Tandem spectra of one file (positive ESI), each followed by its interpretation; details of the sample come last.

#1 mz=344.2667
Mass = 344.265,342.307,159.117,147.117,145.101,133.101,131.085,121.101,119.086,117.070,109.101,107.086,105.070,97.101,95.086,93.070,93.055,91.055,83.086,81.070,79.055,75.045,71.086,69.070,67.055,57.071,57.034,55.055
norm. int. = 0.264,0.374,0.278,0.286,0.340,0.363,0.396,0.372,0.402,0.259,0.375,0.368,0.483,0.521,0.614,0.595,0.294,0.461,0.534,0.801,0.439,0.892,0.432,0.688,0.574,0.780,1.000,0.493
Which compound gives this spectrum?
Ion formula probably C23H35O2+. The selected precursor is its M+1 isotope peak. Elutes at 0.2 min.

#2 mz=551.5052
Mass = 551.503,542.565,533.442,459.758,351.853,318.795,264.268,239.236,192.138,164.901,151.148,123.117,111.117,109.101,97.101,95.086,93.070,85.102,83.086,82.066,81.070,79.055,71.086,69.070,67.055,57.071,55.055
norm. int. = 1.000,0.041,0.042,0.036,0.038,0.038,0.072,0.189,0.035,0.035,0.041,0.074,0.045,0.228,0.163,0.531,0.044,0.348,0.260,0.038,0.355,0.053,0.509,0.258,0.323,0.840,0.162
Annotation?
Ion formula probably C35H67O4+. Elutes at 0.2 min.
Peaks: m/z 55.055 C4H7+ | m/z 57.071 C4H9+ | m/z 67.055 C5H7+ | m/z 69.070 C5H9+ | m/z 71.086 C5H11+ | m/z 79.055 C6H7+ | m/z 81.070 C6H9+ | m/z 83.086 C6H11+ | m/z 85.102 C6H13+ | m/z 93.070 C7H9+ | m/z 95.086 C7H11+ | m/z 97.101 C7H13+ | m/z 109.101 C8H13+ | m/z 111.117 C8H15+ | m/z 123.117 C9H15+ | m/z 151.148 C11H19+ | m/z 239.236 C16H31O+ | m/z 551.503 C35H67O4+ precursor

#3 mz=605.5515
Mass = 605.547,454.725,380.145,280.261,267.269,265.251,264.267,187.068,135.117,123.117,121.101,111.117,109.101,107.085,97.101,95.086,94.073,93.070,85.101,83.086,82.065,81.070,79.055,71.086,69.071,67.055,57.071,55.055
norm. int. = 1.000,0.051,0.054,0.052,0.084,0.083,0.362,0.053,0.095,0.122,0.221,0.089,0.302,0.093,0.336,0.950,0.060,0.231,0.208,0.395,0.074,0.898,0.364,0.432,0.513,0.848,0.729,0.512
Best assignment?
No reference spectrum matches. Candidate ion formulas, none certain: C39H73O4+ (95% of fragment height). Under C39H73O4+: fragments: 267.269 C18H35O+, 135.117 C10H15+, 123.117 C9H15+, 121.101 C9H13+, 111.117 C8H15+, 109.101 C8H13+, 107.085 C8H11+, 97.101 C7H13+, 95.086 C7H11+, 93.070 C7H9+, 85.101 C6H13+, 83.086 C6H11+, 81.070 C6H9+, 79.055 C6H7+, 71.086 C5H11+, 69.071 C5H9+, 67.055 C5H7+, 57.071 C4H9+, 55.055 C4H7+. Elutes at 0.2 min.

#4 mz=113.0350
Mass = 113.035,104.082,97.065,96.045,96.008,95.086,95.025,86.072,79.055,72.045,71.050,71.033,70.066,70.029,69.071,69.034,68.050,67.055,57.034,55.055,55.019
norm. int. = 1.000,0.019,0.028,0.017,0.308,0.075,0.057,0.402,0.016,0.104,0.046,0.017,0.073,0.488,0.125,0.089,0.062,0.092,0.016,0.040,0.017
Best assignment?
Likely Uracil, O=c1cc[nH]c(=O)[nH]1 (C4H4N2O2, [M+H]+). Elutes at 0.2 min.

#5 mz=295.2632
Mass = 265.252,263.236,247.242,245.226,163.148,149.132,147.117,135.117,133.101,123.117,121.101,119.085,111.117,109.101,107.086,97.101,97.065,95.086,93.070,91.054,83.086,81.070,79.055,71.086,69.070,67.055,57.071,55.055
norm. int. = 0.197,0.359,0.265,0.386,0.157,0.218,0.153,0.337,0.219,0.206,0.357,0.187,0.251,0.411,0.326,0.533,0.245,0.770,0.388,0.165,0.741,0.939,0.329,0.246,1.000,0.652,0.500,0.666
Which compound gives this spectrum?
A weak lead: FA 18:1;O methyl ester, C19H36O3, [M+H-H2O]+. Elutes at 0.2 min.
Peaks: m/z 55.055 C4H7+ | m/z 57.071 C4H9+ | m/z 67.055 C5H7+ | m/z 69.070 C5H9+ | m/z 71.086 C5H11+ | m/z 79.055 C6H7+ | m/z 81.070 C6H9+ | m/z 83.086 C6H11+ | m/z 91.054 C7H7+ | m/z 93.070 C7H9+ | m/z 95.086 C7H11+ | m/z 97.065 C6H9O+ | m/z 97.101 C7H13+ | m/z 107.086 C8H11+ | m/z 109.101 C8H13+ | m/z 111.117 C8H15+ | m/z 119.085 C9H11+ | m/z 121.101 C9H13+ | m/z 123.117 C9H15+ | m/z 133.101 C10H13+ | m/z 135.117 C10H15+ | m/z 147.117 C11H15+ | m/z 149.132 C11H17+ | m/z 163.148 C12H19+ | m/z 245.226 C18H29+ | m/z 247.242 C18H31+ | m/z 263.236 C18H31O+ | m/z 265.252 C18H33O+

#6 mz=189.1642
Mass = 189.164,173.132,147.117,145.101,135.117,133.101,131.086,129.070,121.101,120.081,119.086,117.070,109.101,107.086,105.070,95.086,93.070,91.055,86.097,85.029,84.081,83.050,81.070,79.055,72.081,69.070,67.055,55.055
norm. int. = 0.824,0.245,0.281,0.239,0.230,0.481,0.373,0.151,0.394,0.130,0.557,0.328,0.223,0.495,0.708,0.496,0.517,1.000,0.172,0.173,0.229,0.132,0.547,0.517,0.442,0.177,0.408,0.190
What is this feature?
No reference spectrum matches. No confident formula. Losses from the precursor: C3H6 to 147.117, C4H8 to 133.101, C5H8 to 121.101. By mass alone: 173.132 C13H17+, 147.117 C11H15+, 145.101 C11H13+, 135.117 C10H15+, 133.101 C10H13+, 131.086 C10H11+, 121.101 C9H13+, 119.086 C9H11+, 117.070 C9H9+, 109.101 C8H13+, 107.086 C8H11+, 105.070 C8H9+, 95.086 C7H11+, 93.070 C7H9+, 91.055 C7H7+, 81.070 C6H9+, 79.055 C6H7+, 69.070 C5H9+, 67.055 C5H7+, 55.055 C4H7+. Possible markers: 91.055 (benzyl or tropylium). Elutes at 0.2 min.

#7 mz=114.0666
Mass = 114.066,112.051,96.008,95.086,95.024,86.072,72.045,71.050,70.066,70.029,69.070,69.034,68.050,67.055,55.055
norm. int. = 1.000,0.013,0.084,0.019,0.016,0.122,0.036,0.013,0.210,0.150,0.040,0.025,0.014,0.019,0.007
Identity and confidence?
Ion C4H8N3O+, likely [M+H]+ of C4H7N3O; structure open. Elutes at 0.2 min.

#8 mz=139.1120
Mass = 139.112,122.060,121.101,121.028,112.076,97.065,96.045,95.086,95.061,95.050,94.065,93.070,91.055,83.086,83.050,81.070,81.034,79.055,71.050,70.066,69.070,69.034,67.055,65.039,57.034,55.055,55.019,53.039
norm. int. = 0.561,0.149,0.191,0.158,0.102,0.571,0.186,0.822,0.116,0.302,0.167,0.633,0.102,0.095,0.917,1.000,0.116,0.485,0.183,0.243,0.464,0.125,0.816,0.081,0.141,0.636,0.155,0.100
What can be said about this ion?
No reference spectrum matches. No confident formula. Losses from the precursor: H2O to 121.101, C3H6 to 97.065, C2H6O to 93.070, C4H8 to 83.050. By mass alone: 121.101 C9H13+, 95.086 C7H11+, 95.061 C5H7N2+, 94.065 C6H8N+, 93.070 C7H9+, 83.086 C6H11+, 83.050 C5H7O+, 81.070 C6H9+, 81.034 C5H5O+, 79.055 C6H7+, 71.050 C4H7O+, 70.066 C4H8N+, 69.070 C5H9+, 69.034 C4H5O+, 67.055 C5H7+, 65.039 C5H5+, 57.034 C3H5O+, 55.055 C4H7+, 55.019 C3H3O+, 53.039 C4H5+. Possible markers: 70.066 (proline immonium). Elutes at 0.2 min.

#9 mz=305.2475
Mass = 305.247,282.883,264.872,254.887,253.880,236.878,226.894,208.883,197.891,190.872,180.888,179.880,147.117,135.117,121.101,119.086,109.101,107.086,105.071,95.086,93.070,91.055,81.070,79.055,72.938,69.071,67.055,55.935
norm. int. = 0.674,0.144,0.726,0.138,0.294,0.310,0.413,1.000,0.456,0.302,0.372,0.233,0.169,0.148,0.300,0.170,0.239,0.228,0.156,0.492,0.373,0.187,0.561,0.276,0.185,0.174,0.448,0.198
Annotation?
The ion is C20H33O2+. Elutes at 0.2 min.

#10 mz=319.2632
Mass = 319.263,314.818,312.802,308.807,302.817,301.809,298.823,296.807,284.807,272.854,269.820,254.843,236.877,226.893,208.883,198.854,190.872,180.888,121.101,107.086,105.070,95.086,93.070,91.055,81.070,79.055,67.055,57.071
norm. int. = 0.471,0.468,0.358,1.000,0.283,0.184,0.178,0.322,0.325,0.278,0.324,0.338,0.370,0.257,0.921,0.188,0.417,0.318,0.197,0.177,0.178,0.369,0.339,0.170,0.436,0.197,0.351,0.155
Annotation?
The ion is C21H35O2+. A better scan would help confirm this. Much of the strong signal is not assigned to this ion. Elutes at 0.2 min.

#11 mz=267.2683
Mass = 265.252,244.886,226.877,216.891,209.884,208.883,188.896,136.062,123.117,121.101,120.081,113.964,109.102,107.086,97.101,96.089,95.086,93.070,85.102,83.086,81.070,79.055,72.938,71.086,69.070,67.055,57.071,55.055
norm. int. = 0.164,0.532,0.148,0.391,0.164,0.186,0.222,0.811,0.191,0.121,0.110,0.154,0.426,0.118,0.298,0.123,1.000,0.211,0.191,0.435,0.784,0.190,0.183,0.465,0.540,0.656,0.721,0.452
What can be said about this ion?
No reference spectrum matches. No confident formula. By mass alone: 123.117 C9H15+, 109.102 C8H13+, 97.101 C7H13+, 95.086 C7H11+, 85.102 C6H13+, 83.086 C6H11+, 81.070 C6H9+, 71.086 C5H11+, 69.070 C5H9+, 67.055 C5H7+, 57.071 C4H9+, 55.055 C4H7+. Elutes at 0.2 min.

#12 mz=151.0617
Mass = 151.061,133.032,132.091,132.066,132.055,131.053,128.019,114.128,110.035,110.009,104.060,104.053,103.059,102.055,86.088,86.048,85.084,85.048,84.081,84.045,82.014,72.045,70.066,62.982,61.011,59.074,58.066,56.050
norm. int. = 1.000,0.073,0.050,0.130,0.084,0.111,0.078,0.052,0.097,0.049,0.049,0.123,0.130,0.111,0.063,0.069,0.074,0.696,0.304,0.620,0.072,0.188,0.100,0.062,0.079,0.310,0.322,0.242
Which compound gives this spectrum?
Ion formula probably C6H7N4O+. A better scan would help confirm this. Much of the strong signal is not assigned to this ion. Elutes at 0.2 min.

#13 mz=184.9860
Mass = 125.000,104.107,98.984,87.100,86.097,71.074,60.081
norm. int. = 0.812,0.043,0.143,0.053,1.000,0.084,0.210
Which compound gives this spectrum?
Likely inorganic or metal-containing ion. A better scan would help confirm this. Elutes at 0.2 min.

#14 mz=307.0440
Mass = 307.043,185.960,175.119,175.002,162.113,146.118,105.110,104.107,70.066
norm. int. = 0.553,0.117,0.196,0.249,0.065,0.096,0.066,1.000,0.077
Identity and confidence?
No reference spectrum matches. No confident formula. Losses from the precursor: C5H8O4 to 175.002. By mass alone: 104.107 C5H14NO+, 70.066 C4H8N+. Possible markers: 104.107 (choline). Elutes at 0.3 min.

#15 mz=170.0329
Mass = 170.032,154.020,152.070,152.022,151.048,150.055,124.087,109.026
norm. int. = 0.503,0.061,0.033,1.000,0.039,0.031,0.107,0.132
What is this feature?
Likely Creatine, CN(CC(=O)O)C(=N)N (C4H9N3O2, [M+K]+). This ion alone may not settle the call. Elutes at 0.3 min.
Peaks: m/z 152.022 C4H7KN3O+ | m/z 170.032 C4H9KN3O2+ precursor

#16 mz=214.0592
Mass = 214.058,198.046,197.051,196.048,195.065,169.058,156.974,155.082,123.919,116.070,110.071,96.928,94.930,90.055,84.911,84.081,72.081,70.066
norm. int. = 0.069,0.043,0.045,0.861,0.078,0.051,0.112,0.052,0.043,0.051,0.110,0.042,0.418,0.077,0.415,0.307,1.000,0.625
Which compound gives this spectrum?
[M+K]+ of C6H13N3O3; best candidate, uncertain: Citrulline, NC(=O)NCCCC(N)C(=O)O. This ion alone may not settle the call. Elutes at 0.3 min.
Peaks: m/z 70.066 C4H8N+ | m/z 72.081 C4H10N+ | m/z 84.081 C5H10N+ | m/z 90.055 C3H8NO2+ | m/z 110.071 C5H8N3+ | m/z 116.070 C5H10NO2+ | m/z 196.048 C6H11KN3O2+ | m/z 214.058 C6H13KN3O3+ precursor

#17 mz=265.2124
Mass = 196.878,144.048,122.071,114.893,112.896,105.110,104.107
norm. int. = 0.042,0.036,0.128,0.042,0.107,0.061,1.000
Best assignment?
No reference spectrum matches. Candidate ion formulas, none certain: C12H29N2O4+ (52% of fragment height). By mass alone: 122.071 C6H8N3+, 104.107 C5H14NO+. Possible markers: 104.107 (choline). Elutes at 0.3 min.

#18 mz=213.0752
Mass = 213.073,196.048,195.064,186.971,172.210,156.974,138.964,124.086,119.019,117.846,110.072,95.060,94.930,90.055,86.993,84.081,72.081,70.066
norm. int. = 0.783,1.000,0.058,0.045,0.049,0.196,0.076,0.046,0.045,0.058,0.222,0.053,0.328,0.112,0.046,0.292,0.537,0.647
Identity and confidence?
[M+K]+ of C6H14N4O2; best candidate, uncertain: Arginine, NC(N)=NCCCC(N)C(=O)O. This ion alone may not settle the call. Elutes at 0.3 min.
Peaks: m/z 70.066 C4H8N+ | m/z 72.081 C4H10N+ | m/z 84.081 C5H10N+ | m/z 90.055 C3H8NO2+ | m/z 95.060 C5H7N2+ | m/z 110.072 C5H8N3+ | m/z 124.086 C6H10N3+ | m/z 195.064 C6H12KN4O+ | m/z 196.048 C6H11KN3O2+ | m/z 213.073 C6H14KN4O2+ precursor

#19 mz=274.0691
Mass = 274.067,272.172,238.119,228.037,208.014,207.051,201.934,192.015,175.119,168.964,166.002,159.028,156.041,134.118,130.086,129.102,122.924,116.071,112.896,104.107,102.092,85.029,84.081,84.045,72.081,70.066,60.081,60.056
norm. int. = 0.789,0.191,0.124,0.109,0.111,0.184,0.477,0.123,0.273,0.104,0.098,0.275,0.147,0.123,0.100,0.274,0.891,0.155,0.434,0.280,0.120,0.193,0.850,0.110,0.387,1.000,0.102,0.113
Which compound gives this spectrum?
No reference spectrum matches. No confident formula. By mass alone: 134.118 C6H16NO2+, 116.071 C5H10NO2+, 104.107 C5H14NO+, 85.029 C4H5O2+, 84.081 C5H10N+, 84.045 C4H6NO+, 72.081 C4H10N+, 70.066 C4H8N+, 60.081 C3H10N+. Possible markers: 104.107 (choline), 85.029 (the acylcarnitine marker), 84.081 (lysine or pipecolate immonium). Elutes at 0.3 min.

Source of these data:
Source: Mus musculus
MS platform: Q Exactive Plus
Time: 10 days of treatment
Intestine segment position: A
Material: large intestine tissue
Treatment: carnitine
Health: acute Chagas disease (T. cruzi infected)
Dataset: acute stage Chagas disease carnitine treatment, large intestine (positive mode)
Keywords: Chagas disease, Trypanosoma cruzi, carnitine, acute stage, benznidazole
